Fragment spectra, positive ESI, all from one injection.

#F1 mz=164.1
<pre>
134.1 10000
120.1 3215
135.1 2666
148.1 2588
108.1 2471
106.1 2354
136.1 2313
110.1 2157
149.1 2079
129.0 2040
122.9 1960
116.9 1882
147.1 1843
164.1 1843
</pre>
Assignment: Ion formula C11H18N+; adduct and structure open. This scan alone may not settle the call. Retention time: 8.1 min.

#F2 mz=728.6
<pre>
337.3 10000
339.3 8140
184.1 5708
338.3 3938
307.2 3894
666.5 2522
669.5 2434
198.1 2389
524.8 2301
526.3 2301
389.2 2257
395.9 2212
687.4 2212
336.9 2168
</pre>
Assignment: Ion formula probably C41H79NO7P+. This scan alone may not settle the call. Retention time: 8.2 min.

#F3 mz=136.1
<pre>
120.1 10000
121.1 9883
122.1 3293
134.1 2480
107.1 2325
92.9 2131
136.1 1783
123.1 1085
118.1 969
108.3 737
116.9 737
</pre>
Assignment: Ion formula C9H14N+; adduct and structure open. This scan alone may not settle the call. Retention time: 7.7 min.

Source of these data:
Organism or sample type: Homo sapiens
MS platform: maXis
Study design: Mucus samples from cystic fibrosis patients (paired lung and sinus), non-CF sinusitis patients and healthy controls were profiled by LC-MS/MS. The design allows comparing sample site (lung vs sinus) within patients.
Preparation in this study: Mucus samples analysed by UPLC-MS/MS on a maXis QTOF instrument.
Material: lung mucus (sputum)
Project: CF sinusitis samples
Tags: cystic fibrosis, sinusitis, sputum
